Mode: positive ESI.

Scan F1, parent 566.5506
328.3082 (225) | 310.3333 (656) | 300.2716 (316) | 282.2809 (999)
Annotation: Tentative composition C36H72NO3+. A better scan would help confirm this. Some main peaks are unassigned, so the spectrum may be mixed. RT 23.6 min.

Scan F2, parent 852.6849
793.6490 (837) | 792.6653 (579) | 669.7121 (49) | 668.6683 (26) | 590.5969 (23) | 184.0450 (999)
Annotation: Tentative composition C50H95NO7P+. A better scan would help confirm this. (p = 0.72). RT 23.3 min.

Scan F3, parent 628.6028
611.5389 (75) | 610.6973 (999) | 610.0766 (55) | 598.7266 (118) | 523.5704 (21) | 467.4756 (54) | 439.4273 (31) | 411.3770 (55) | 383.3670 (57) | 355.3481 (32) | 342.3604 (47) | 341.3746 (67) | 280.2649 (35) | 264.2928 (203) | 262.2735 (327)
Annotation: Composition C42H78NO2+; not identified further. A better scan would help confirm this. Some main peaks are unassigned, so the spectrum may be mixed. RT 23.8 min.

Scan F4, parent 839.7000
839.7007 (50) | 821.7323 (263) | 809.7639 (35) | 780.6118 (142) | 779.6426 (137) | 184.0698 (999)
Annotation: Composition C49H96N2O6P+; not identified further. A better scan would help confirm this. RT 23.4 min.

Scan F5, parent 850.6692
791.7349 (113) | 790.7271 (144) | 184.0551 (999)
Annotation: Tentative composition C50H93NO7P+. A better scan would help confirm this. Some main peaks are unassigned, so the spectrum may be mixed. RT 23.1 min.

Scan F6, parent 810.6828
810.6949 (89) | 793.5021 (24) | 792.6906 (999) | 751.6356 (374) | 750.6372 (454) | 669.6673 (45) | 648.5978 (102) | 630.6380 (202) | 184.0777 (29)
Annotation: Tentative composition C48H92NO8+. A better scan would help confirm this. RT 23.6 min.

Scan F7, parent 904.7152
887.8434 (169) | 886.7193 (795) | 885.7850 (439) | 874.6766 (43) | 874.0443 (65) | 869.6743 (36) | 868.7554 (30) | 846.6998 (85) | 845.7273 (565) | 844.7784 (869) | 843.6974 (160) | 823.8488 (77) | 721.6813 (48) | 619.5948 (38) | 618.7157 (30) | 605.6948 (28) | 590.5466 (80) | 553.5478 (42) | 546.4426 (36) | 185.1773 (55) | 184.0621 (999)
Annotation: Tentative composition C54H99NO7P+. A better scan would help confirm this. RT 23.9 min.

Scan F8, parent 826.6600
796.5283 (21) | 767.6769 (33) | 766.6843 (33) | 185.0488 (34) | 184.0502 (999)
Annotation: Tentative composition C48H91NO7P+. The selected precursor is its M+2 isotope peak. (p = 0.66). RT 23.1 min.

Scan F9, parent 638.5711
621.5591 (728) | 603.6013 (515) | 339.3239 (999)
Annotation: Tentative composition C39H76NO5+. A better scan would help confirm this. Some main peaks are unassigned, so the spectrum may be mixed. RT 23.4 min.

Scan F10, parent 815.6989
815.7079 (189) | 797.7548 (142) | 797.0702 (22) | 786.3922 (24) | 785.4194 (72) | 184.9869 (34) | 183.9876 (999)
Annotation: Tentative composition C47H96N2O6P+. A better scan would help confirm this. RT 23.8 min.

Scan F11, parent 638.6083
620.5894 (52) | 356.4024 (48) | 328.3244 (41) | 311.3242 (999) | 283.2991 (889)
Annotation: Tentative composition C40H80NO4+. A better scan would help confirm this. RT 23.9 min.

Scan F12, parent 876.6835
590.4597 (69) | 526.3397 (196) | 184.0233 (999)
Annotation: Tentative composition C52H95NO7P+. A better scan would help confirm this. RT 23.8 min.

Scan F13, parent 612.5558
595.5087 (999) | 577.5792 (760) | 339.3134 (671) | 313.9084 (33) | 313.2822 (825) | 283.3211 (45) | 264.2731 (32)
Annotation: Tentative composition C37H74NO5+. Some main peaks are unassigned, so the spectrum may be mixed. RT 23.3 min.

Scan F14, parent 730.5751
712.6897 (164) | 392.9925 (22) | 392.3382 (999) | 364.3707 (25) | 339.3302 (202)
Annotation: Composition C41H81NO7P+; not identified further. A better scan would help confirm this. RT 23.0 min.

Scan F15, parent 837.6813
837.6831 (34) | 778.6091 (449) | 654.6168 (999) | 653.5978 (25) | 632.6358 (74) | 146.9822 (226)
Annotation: Probably SM 42:1;O2, C47H95N2O6P, as [M+Na]+. (p = 0.83). RT 23.6 min.

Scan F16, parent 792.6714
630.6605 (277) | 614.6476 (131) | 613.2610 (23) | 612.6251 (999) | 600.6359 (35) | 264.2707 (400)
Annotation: Composition C48H90NO7+; not identified further. A better scan would help confirm this. RT 23.6 min.

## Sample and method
Organism or sample type: Homo sapiens
MS platform: LTQ Velos ETD
Material: blood plasma
Clinical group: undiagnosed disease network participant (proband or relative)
Method: LC-MS/MS lipidomics positive mode
Data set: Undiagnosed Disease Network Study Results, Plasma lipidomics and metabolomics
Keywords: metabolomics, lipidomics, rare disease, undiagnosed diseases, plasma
